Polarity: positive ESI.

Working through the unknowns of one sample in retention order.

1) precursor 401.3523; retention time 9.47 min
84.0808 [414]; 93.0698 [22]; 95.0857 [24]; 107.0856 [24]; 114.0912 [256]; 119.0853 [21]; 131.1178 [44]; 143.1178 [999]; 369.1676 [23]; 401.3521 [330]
Low-mass fragments fit 143.1178 C7H15N2O+, 114.0912 C6H12NO+, 84.0808 C5H10N+. Possible markers: 84.0808 (lysine or pipecolate immonium).

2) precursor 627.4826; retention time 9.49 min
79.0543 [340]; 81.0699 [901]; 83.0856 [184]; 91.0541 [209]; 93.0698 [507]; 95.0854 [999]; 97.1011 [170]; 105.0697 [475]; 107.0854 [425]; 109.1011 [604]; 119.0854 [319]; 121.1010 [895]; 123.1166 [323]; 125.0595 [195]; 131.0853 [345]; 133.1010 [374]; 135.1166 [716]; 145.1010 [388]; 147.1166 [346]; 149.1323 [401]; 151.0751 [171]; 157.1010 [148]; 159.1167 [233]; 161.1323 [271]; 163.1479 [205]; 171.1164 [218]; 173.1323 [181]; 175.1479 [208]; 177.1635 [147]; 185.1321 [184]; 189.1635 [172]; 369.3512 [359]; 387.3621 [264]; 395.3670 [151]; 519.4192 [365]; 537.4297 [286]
Low-mass fragments fit 173.1323 C13H17+, 171.1164 C13H15+, 163.1479 C12H19+, 161.1323 C12H17+, 159.1167 C12H15+, 157.1010 C12H13+, 149.1323 C11H17+, 147.1166 C11H15+, 135.1166 C10H15+, 131.0853 C10H11+, 125.0595 C7H9O2+, 123.1166 C9H15+, 121.1010 C9H13+, 119.0854 C9H11+, 109.1011 C8H13+, 107.0854 C8H11+, 105.0697 C8H9+, 97.1011 C7H13+, 95.0854 C7H11+, 93.0698 C7H9+, 91.0541 C7H7+, 83.0856 C6H11+, 81.0699 C6H9+, 79.0543 C6H7+. Possible markers: 91.0541 (benzyl or tropylium).

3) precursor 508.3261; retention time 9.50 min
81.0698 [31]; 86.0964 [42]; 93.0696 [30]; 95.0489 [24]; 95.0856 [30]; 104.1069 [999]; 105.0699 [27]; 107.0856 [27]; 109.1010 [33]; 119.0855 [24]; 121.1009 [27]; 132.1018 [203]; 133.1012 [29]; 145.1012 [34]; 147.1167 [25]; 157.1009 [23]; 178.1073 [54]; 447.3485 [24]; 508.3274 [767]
Low-mass fragments fit 132.1018 C6H14NO2+, 104.1069 C5H14NO+. Possible markers: 104.1069 (choline).

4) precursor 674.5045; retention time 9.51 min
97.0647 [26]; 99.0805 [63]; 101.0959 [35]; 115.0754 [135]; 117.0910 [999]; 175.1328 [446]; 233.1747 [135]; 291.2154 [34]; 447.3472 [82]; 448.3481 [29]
Low-mass fragments fit 117.0910 C6H13O2+, 115.0754 C6H11O2+, 99.0805 C6H11O+.

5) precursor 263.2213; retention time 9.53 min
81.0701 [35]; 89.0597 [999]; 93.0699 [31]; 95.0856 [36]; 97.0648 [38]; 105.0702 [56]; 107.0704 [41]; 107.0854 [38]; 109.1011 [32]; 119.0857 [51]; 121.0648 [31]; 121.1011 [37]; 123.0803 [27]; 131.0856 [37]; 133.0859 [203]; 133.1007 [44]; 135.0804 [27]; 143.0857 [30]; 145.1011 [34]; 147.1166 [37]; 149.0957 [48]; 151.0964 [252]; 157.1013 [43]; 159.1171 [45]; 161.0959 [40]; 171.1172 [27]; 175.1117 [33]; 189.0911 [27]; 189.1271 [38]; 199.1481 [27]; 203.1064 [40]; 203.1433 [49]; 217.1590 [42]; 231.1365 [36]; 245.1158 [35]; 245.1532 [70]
Low-mass fragments fit 89.0597 C4H9O2+. Possible markers: 89.0597 (polyethylene glycol unit).

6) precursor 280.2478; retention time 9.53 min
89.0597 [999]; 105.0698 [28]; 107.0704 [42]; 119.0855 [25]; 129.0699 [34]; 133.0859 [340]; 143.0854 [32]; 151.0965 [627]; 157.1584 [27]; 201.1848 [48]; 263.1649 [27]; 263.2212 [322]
Unknown.

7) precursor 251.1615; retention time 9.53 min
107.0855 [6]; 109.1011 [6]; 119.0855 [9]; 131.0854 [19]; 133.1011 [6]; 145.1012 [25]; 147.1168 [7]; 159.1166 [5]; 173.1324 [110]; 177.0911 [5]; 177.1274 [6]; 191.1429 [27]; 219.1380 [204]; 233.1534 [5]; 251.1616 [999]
Unassigned.

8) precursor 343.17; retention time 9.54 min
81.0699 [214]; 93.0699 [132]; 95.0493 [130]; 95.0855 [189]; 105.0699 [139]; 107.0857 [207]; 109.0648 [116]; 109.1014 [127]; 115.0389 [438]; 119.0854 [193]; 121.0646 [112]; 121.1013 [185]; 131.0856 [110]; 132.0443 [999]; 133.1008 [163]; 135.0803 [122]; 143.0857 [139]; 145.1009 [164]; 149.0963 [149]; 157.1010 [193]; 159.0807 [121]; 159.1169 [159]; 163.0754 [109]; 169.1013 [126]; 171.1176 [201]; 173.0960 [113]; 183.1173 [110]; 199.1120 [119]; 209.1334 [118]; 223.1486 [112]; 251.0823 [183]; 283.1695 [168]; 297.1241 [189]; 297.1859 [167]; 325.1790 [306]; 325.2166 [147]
Low-mass fragments fit 169.1013 C13H13+, 159.1169 C12H15+, 157.1010 C12H13+, 149.0963 C10H13O+, 143.0857 C11H11+, 135.0803 C9H11O+, 131.0856 C10H11+, 121.1013 C9H13+, 119.0854 C9H11+, 115.0389 C5H7O3+, 109.1014 C8H13+, 109.0648 C7H9O+, 107.0857 C8H11+, 105.0699 C8H9+, 95.0855 C7H11+, 95.0493 C6H7O+, 93.0699 C7H9+, 81.0699 C6H9+.

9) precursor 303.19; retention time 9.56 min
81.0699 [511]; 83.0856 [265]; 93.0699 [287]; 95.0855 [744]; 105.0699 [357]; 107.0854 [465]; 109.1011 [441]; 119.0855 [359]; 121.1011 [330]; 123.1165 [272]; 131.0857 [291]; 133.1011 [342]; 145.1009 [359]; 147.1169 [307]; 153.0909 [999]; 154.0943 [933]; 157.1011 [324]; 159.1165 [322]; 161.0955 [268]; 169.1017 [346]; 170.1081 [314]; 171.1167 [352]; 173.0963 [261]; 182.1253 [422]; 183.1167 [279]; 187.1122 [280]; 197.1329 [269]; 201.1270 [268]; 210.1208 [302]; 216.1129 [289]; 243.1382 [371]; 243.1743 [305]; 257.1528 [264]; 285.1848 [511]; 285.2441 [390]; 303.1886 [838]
Low-mass fragments fit 171.1167 C13H15+, 169.1017 C13H13+, 159.1165 C12H15+, 157.1011 C12H13+, 147.1169 C11H15+, 131.0857 C10H11+, 123.1165 C9H15+, 121.1011 C9H13+, 119.0855 C9H11+, 109.1011 C8H13+, 107.0854 C8H11+, 105.0699 C8H9+, 95.0855 C7H11+, 93.0699 C7H9+, 83.0856 C6H11+, 81.0699 C6H9+.

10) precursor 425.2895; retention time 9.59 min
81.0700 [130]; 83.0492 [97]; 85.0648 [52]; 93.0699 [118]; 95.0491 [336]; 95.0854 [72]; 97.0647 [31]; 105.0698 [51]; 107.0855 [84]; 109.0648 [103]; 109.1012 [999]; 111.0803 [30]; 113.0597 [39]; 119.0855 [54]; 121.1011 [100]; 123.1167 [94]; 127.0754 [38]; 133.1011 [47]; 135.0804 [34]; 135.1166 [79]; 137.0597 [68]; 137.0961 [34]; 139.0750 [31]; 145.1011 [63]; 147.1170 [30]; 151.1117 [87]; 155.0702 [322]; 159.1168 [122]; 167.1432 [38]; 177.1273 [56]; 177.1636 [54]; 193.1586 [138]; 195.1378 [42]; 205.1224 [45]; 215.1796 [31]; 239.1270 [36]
Low-mass fragments fit 159.1168 C12H15+, 155.0702 C8H11O3+, 151.1117 C10H15O+, 135.1166 C10H15+, 123.1167 C9H15+, 121.1011 C9H13+, 119.0855 C9H11+, 109.1012 C8H13+, 109.0648 C7H9O+, 107.0855 C8H11+, 105.0698 C8H9+, 95.0854 C7H11+, 95.0491 C6H7O+, 93.0699 C7H9+, 85.0648 C5H9O+, 83.0492 C5H7O+, 81.0700 C6H9+.

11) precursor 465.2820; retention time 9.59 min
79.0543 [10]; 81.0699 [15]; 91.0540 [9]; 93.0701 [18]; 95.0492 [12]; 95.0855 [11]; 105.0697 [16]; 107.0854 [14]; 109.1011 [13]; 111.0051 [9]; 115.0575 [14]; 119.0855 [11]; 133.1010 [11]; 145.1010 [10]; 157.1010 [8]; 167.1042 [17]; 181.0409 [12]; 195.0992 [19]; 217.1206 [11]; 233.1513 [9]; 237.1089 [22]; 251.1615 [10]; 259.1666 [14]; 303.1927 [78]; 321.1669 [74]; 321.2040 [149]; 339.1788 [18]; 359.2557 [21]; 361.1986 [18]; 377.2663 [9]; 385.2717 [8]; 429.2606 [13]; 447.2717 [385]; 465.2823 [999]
No annotation.

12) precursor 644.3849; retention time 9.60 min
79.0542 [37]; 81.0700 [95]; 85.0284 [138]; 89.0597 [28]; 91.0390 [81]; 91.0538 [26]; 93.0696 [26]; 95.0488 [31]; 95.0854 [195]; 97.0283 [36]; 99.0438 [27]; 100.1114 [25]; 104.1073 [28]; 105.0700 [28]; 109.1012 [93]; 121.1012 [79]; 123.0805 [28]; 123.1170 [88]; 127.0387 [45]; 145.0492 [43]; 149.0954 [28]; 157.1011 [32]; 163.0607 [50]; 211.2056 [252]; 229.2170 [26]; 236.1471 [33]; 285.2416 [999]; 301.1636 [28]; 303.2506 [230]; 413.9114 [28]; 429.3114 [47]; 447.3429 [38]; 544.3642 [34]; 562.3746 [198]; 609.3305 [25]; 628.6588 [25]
Low-mass fragments fit 123.1170 C9H15+, 121.1012 C9H13+, 109.1012 C8H13+, 95.0854 C7H11+, 91.0390 C3H7O3+, 85.0284 C4H5O2+, 81.0700 C6H9+.

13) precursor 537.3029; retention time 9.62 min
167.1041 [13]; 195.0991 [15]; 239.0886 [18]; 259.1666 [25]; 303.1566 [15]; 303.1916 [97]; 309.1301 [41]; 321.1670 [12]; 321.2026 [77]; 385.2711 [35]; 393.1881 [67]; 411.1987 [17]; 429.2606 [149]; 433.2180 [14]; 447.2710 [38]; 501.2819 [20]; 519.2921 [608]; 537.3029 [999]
No confident match or formula.

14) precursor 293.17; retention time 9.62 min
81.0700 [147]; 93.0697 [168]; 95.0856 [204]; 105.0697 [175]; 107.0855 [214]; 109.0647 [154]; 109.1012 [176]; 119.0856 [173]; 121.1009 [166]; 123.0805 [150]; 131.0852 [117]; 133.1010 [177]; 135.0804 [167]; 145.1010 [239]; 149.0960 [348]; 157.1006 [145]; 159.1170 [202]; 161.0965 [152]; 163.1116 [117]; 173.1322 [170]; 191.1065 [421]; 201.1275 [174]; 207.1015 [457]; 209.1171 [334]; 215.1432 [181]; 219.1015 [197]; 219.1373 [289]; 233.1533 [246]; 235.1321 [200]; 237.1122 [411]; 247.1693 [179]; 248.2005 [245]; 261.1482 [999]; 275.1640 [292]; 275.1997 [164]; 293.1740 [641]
Low-mass fragments fit 163.1116 C11H15O+, 159.1170 C12H15+, 149.0960 C10H13O+, 135.0804 C9H11O+, 123.0805 C8H11O+, 119.0856 C9H11+, 109.1012 C8H13+, 109.0647 C7H9O+, 107.0855 C8H11+, 105.0697 C8H9+, 95.0856 C7H11+, 93.0697 C7H9+, 81.0700 C6H9+.

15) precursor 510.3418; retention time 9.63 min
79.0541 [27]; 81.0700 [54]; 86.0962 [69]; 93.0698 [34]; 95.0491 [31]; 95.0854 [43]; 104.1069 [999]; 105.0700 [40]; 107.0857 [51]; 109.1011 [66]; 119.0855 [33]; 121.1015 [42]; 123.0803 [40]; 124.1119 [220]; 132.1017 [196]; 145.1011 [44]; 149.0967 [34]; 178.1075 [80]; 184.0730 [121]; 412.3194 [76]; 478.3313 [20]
Low-mass fragments fit 132.1017 C6H14NO2+, 124.1119 C8H14N+, 109.1011 C8H13+, 107.0857 C8H11+, 104.1069 C5H14NO+, 86.0962 C5H12N+, 81.0700 C6H9+. Possible markers: 104.1069 (choline).
